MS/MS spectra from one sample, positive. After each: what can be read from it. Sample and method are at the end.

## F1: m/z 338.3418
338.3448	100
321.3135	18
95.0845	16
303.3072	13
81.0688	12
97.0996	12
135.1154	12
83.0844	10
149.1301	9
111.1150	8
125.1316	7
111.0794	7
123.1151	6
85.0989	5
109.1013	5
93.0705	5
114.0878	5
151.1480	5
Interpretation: Fragments with one fitting formula: 151.1480 C11H19+, 135.1154 C10H15+, 125.1316 C9H17+, 109.1013 C8H13+, 95.0845 C7H11+, 83.0844 C6H11+, 81.0688 C6H9+. No confident formula. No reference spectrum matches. tR 674 s.

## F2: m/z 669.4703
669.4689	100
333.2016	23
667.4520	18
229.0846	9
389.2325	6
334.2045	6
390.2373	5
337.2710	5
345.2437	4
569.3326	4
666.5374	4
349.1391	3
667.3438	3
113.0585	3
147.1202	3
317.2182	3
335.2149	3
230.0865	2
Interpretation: No confident formula. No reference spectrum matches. tR 670 s.

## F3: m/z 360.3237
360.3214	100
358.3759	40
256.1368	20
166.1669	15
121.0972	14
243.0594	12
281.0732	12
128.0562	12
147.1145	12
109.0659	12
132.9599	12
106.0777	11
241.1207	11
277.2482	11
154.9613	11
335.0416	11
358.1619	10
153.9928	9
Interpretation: Best ion formula, uncertain: C22H43NNaO+. Another ion of the same compound would help confirm this. Much of the strong signal is not assigned to this ion. tR 679 s.

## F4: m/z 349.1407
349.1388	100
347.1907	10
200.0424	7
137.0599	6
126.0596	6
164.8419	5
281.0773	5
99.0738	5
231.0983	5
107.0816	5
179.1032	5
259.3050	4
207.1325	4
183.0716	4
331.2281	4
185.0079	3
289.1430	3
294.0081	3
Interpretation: The ion is C20H22NaO4+. Another ion of the same compound would help confirm this. tR 681 s.

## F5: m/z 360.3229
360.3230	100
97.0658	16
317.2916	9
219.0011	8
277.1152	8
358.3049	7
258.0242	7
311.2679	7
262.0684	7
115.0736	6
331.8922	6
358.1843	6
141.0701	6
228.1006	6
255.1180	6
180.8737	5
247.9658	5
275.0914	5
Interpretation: The ion is C22H43NNaO+. Another ion of the same compound would help confirm this. tR 676 s.

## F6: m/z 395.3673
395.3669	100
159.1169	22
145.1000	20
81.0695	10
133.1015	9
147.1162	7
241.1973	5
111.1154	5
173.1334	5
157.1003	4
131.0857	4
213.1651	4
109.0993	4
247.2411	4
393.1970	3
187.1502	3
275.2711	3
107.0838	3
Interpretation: Best ion formula, uncertain: C29H47+. tR 674 s.
Fragment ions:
  m/z 81.0695 C6H9+
  m/z 111.1154 C8H15+
  m/z 131.0857 C10H11+
  m/z 133.1015 C10H13+
  m/z 145.1000 C11H13+
  m/z 147.1162 C11H15+
  m/z 157.1003 C12H13+
  m/z 159.1169 C12H15+
  m/z 247.2411 C18H31+
  m/z 275.2711 C20H35+
  m/z 395.3669 C29H47+ (precursor)
Ranked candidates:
  Ikshusterol, CCC(CCC(C)C1CCC2C3C(O)C=C4CC(O)CCC4(C)C3CCC12C)C(C)C as [M+H-2H2O]+ (0.19)
  Stigmast-4-ene-3,6-diol, CCC(CCC(C)C1CCC2C3CC(O)C4=CC(O)CCC4(C)C3CCC12C)C(C)C as [M+H-2H2O]+ (0.04)
  CCC(CCC(C)C1CCC2C3C=CC4=CC=CCC4(C)C3CCC12C)C(C)C as [M+H]+ (0.04)
  none of these (0.73)

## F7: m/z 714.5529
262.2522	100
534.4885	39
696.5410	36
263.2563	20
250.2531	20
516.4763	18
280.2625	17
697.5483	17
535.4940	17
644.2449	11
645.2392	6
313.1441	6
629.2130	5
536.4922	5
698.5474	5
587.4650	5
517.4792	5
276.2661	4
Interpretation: Tentatively the lipid HexCer 34:2;O3 (C40H75NO9, [M+H]+). tR 686 s.
Fragment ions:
  m/z 262.2522 C18H32N+
  m/z 280.2625 C18H34NO+
  m/z 516.4763 C34H62NO2+
  m/z 587.4650 C37H63O5+
  m/z 696.5410 C40H74NO8+
  m/z 697.5483 C40H75NO8+•

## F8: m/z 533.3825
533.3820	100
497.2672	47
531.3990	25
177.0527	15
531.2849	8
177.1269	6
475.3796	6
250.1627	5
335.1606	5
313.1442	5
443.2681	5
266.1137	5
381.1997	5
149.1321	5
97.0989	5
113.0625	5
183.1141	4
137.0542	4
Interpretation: Fragments with one fitting formula: 149.1321 C11H17+. No confident formula. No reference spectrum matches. tR 674 s.

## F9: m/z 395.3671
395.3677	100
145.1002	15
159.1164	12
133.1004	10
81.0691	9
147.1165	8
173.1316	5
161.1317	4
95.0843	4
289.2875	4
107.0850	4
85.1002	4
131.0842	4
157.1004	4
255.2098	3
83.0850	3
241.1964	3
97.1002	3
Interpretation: Best ion formula, uncertain: C29H47+. tR 673 s.
Fragment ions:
  m/z 81.0691 C6H9+
  m/z 83.0850 C6H11+
  m/z 85.1002 C6H13+
  m/z 95.0843 C7H11+
  m/z 97.1002 C7H13+
  m/z 107.0850 C8H11+
  m/z 131.0842 C10H11+
  m/z 133.1004 C10H13+
  m/z 145.1002 C11H13+
  m/z 147.1165 C11H15+
  m/z 157.1004 C12H13+
  m/z 159.1164 C12H15+
  m/z 161.1317 C12H17+
  m/z 173.1316 C13H17+
  m/z 255.2098 C19H27+
  m/z 289.2875 C21H37+
  m/z 395.3677 C29H47+ (precursor)
Ranked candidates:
  Ikshusterol, CCC(CCC(C)C1CCC2C3C(O)C=C4CC(O)CCC4(C)C3CCC12C)C(C)C as [M+H-2H2O]+ (0.19)
  Stigmast-4-ene-3,6-diol, CCC(CCC(C)C1CCC2C3CC(O)C4=CC(O)CCC4(C)C3CCC12C)C(C)C as [M+H-2H2O]+ (0.04)
  CCC(CCC(C)C1CCC2C3C=CC4=CC=CCC4(C)C3CCC12C)C(C)C as [M+H]+ (0.04)
  none of these (0.73)

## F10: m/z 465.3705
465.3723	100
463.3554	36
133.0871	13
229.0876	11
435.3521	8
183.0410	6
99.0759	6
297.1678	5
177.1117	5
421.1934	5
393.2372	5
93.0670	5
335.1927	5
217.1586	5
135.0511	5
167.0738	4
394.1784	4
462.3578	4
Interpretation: No confident formula. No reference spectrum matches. tR 669 s.

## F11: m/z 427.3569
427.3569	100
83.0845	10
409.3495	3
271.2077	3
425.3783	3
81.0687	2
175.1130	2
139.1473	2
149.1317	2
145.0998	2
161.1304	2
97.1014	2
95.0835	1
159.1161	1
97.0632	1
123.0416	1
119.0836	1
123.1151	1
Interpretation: Best ion formula, uncertain: C29H47O2+. tR 675 s.
Fragment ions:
  m/z 81.0687 C6H9+
  m/z 83.0845 C6H11+
  m/z 97.1014 C7H13+
  m/z 139.1473 C10H19+
  m/z 145.0998 C11H13+
  m/z 149.1317 C11H17+
  m/z 159.1161 C12H15+
  m/z 427.3569 C29H47O2+ (precursor)
Ranked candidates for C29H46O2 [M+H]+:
  CCC(C)=C(C)CCC(C)C1CCC2C3C(=O)C=C4CC(O)CCC4(C)C3CCC12C (0.14)
  C=C(CCC(C)C1CCC2C3CC(C)(O)C4=CC(=O)CCC4(C)C3CCC12C)C(C)C (0.09)
  COC1CC2C3CCC(C(C)CC4C(C=O)C4(C)C)C3(C)CCC2C2(C)CCC3CC312 (0.07)
  none of these (0.70)

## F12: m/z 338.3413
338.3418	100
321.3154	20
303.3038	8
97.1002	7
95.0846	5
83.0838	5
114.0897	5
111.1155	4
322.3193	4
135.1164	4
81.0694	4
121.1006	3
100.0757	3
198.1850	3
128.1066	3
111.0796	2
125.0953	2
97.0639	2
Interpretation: Tentatively the lipid FA 22:1 amide (C22H43NO, [M+H]+). tR 675 s.
Fragment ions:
  m/z 81.0694 C6H9+
  m/z 95.0846 C7H11+
  m/z 97.0639 C6H9O+
  m/z 97.1002 C7H13+
  m/z 100.0757 C5H10NO+
  m/z 111.0796 C7H11O+
  m/z 111.1155 C8H15+
  m/z 121.1006 C9H13+
  m/z 125.0953 C8H13O+
  m/z 128.1066 C7H14NO+
  m/z 135.1164 C10H15+
  m/z 198.1850 C12H24NO+
  m/z 303.3038 C22H39+
  m/z 338.3418 C22H44NO+ (precursor)

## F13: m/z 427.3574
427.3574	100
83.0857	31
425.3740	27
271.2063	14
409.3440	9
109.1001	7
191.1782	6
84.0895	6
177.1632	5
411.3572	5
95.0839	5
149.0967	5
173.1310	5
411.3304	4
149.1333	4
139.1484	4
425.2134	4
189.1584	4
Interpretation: The ion is C29H47O2+. A better scan would help confirm this. tR 673 s.

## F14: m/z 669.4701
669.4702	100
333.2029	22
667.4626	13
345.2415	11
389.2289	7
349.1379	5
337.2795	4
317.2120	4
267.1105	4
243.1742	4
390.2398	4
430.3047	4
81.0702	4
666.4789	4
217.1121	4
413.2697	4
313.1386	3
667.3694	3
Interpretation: Fragments with one fitting formula: 81.0702 C6H9+. No confident formula. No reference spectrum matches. tR 679 s.

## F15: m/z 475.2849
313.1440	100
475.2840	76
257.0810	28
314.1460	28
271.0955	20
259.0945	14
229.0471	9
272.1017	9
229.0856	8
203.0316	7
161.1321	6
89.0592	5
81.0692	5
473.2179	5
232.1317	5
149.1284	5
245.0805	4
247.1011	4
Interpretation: Fragments with one fitting formula: 161.1321 C12H17+, 89.0592 C4H9O2+. No confident formula. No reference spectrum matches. tR 670 s.

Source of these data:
Source: Citrus sinensis
Mass spectrometer: maXis 4G
Preparation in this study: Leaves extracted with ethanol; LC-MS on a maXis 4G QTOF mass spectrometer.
Sample metadata: material: leaf; method: maXis 4G LC-MS; extract: ethanol
Dataset: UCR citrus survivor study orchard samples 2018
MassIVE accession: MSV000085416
